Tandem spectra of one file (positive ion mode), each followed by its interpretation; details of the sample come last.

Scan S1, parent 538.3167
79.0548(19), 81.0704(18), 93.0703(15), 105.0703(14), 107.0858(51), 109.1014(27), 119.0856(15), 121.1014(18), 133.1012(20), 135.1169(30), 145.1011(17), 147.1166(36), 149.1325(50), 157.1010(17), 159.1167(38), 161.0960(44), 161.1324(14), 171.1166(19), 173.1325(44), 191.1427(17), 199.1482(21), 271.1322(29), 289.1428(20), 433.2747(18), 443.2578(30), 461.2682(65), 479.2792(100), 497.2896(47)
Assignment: Best ion formula, uncertain: C32H44NO6+. Another ion of the same compound would help confirm this. Confidence 0.88. Observed at 6.7 min.
Assigned peaks: 79.0548 C6H7+ | 81.0704 C6H9+ | 93.0703 C7H9+ | 105.0703 C8H9+ | 107.0858 C8H11+ | 109.1014 C8H13+ | 119.0856 C9H11+ | 121.1014 C9H13+ | 133.1012 C10H13+ | 135.1169 C10H15+ | 145.1011 C11H13+ | 147.1166 C11H15+ | 149.1325 C11H17+ | 157.1010 C12H13+ | 159.1167 C12H15+ | 161.0960 C11H13O+ | 161.1324 C12H17+ | 171.1166 C13H15+ | 173.1325 C13H17+ | 191.1427 C13H19O+ | 199.1482 C15H19+ | 271.1322 C17H19O3+ | 289.1428 C17H21O4+ | 433.2747 C29H37O3+ | 443.2578 C30H35O3+ | 461.2682 C30H37O4+ | 479.2792 C30H39O5+ | 497.2896 C30H41O6+

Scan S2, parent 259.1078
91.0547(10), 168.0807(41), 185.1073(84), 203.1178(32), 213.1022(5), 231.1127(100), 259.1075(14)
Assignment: Likely formula C14H14N2O3 ([M+H]+, ion C14H15N2O3+). Confidence 0.72. Observed at 3.2 min.
Assigned peaks: 91.0547 C7H7+ | 168.0807 C12H10N+ | 185.1073 C12H13N2+ | 203.1178 C12H15N2O+ | 213.1022 C13H13N2O+ | 231.1127 C13H15N2O2+ | 259.1075 C14H15N2O3+ (precursor)
Candidates for C14H14N2O3 [M+H]+, with the chance of each: O=C1NC(=Cc2ccccc2)C(=O)N2CC(O)CC12 (in silico): 19% | O=C1C(=Cc2ccccc2)NC(=O)C2(O)CCCN12: 4% | none of these: 77%

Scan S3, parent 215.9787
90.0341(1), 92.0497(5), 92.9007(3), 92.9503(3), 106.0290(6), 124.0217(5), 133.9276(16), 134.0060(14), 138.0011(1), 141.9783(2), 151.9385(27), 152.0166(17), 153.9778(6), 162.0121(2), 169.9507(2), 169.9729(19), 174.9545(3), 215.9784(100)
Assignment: [M+H]+ of C7H5NO3S2; probably 2-Benzothiazolesulfonic acid, O=S(=O)(O)c1nc2ccccc2s1 or a near isomer. Confidence 0.73. Observed at 4.2 min.
Assigned peaks: 90.0341 C6H4N+ | 92.0497 C6H6N+ | 106.0290 C6H4NO+ | 124.0217 C6H6NS+ | 134.0060 C7H4NS+ | 138.0011 C6H4NOS+ | 141.9783 C5H4NS2+ | 152.0166 C7H6NOS+ | 153.9778 C6H4NS2+ | 169.9729 C6H4NOS2+ | 215.9784 C7H6NO3S2+ (precursor)
Candidates for C7H5NO3S2 [M+H]+, with the chance of each: 2-Benzothiazolesulfonic acid, O=S(=O)(O)c1nc2ccccc2s1: 26% | none of these: 74%

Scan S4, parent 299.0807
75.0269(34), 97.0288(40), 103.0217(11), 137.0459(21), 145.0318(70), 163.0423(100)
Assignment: Likely 5'-Methylthioinosine, CSCC1OC(n2cnc3c(=O)[nH]cnc32)C(O)C1O (C11H14N4O4S, [M+H]+). Class: 5'-deoxyribonucleosides. Confidence 0.71. Observed at 2.5 min.
Assigned peaks: 75.0269 C3H7S+ | 97.0288 C5H5O2+ | 103.0217 C4H7OS+ | 137.0459 C5H5N4O+ | 145.0318 C6H9O2S+ | 163.0423 C6H11O3S+
Candidates for C11H14N4O4S [M+H]+, with the chance of each: 5'-Methylthioinosine, CSCC1OC(n2cnc3c(=O)[nH]cnc32)C(O)C1O: 71% | CSC1OC(Cn2cnc3c(=O)[nH]cnc32)C(O)C1O: 3% | none of these: 26%

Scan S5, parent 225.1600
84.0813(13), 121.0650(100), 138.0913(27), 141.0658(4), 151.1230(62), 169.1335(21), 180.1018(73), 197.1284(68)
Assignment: Likely formula C12H20N2O2 ([M+H]+, ion C12H21N2O2+). Confidence 0.71. Observed at 2.8 min.
Assigned peaks: 84.0813 C5H10N+ | 121.0650 C8H9O+ | 138.0913 C8H12NO+ | 141.0658 C6H9N2O2+ | 151.1230 C9H15N2+ | 169.1335 C9H17N2O+ | 180.1018 C10H14NO2+ | 197.1284 C10H17N2O2+
Candidates for C12H17NO2 [M+NH4]+, with the chance of each: C4 0 N-Acyl Tyramine, CCCC(=O)NCCc1ccc(O)cc1: 15% | none of these: 85%

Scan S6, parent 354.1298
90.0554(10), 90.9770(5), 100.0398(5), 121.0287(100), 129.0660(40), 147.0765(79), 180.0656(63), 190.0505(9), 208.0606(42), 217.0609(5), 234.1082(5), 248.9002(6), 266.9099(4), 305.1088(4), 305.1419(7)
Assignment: Best ion formula, uncertain: C15H20N3O7+. Confidence 0.87. Observed at 3.1 min.
Assigned peaks: 90.0554 C3H8NO2+ | 100.0398 C4H6NO2+ | 121.0287 C7H5O2+ | 129.0660 C5H9N2O2+ | 147.0765 C5H11N2O3+ | 180.0656 C9H10NO3+ | 190.0505 C10H8NO3+ | 208.0606 C10H10NO4+ | 217.0609 C11H9N2O3+ | 234.1082 C8H16N3O5+

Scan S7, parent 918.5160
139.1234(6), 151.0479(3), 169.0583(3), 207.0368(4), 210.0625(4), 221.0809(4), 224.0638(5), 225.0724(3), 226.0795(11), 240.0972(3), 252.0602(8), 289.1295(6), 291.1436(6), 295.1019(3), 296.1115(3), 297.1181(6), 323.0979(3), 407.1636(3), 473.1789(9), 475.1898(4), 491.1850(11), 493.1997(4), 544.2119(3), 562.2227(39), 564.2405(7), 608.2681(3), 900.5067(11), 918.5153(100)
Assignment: [M+Na]+ of C43H73N7O13; a weak lead is Verucopeptin, CCC(C)CC(C)CC(C)C=C(C)C1OC(O)(C(C)(O)C(=O)NC2C(=O)N3NCCCC3C(=O)N(O)CC(=O)N(C)CC(=O)NCC(=O)N(C)CC(=O)OC2C(C)C)CCC1OC or something close to it. Confidence 0.51. Observed at 7.0 min.
Assigned peaks: 139.1234 C8H15N2+ | 900.5067 C43H71N7NaO12+ | 918.5153 C43H73N7NaO13+ (precursor)
Candidates for C43H73N7O13 [M+Na]+, with the chance of each: Verucopeptin, CCC(C)CC(C)CC(C)C=C(C)C1OC(O)(C(C)(O)C(=O)NC2C(=O)N3NCCCC3C(=O)N(O)CC(=O)N(C)CC(=O)NCC(=O)N(C)CC(=O)OC2C(C)C)CCC1OC: 41% | CCC(C)CC(C)CC(C)C=C(C)C(O)C(CCC(=O)C(C)(O)C(=O)N1C(=O)CN(C)C(=O)CNC(=O)CN(C)C(=O)CN(O)C(=O)C2CCCNN2C(=O)C1C(O)C(C)C)OC: 8% | none of these: 51%

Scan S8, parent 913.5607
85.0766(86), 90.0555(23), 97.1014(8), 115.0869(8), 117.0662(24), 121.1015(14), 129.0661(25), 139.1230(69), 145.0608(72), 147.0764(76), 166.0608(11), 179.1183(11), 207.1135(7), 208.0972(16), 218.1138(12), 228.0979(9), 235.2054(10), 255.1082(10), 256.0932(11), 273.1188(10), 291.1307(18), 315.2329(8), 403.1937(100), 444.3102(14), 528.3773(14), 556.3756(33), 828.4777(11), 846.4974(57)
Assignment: Best ion formula, uncertain: C43H77N8O13+. Confidence 0.53. Observed at 7.0 min.
Assigned peaks: 85.0766 C4H9N2+ | 90.0555 C3H8NO2+ | 97.1014 C7H13+ | 115.0869 C5H11N2O+ | 117.0662 C4H9N2O2+ | 121.1015 C9H13+ | 129.0661 C5H9N2O2+ | 139.1230 C8H15N2+ | 145.0608 C5H9N2O3+ | 147.0764 C5H11N2O3+ | 166.0608 C7H8N3O2+ | 179.1183 C10H15N2O+ | 207.1135 C11H15N2O2+ | 208.0972 C11H14NO3+ | 235.2054 C16H27O+ | 846.4974 C42H68N7O11+
Candidates for C43H73N7O13 [M+NH4]+, with the chance of each: Verucopeptin, CCC(C)CC(C)CC(C)C=C(C)C1OC(O)(C(C)(O)C(=O)NC2C(=O)N3NCCCC3C(=O)N(O)CC(=O)N(C)CC(=O)NCC(=O)N(C)CC(=O)OC2C(C)C)CCC1OC: 38% | none of these: 62%

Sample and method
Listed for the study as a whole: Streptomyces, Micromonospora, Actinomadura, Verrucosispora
MS platform: Q Exactive
Material: bacterial culture crude extract
Time: 7 days
Extract: ethyl acetate
Method: Q Exactive, C18, positive mode
Strain: PTE-033
Medium: medium A1
Dataset: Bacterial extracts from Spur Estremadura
Keywords: Spur Estremadura, Bacteria, Marine bacteria
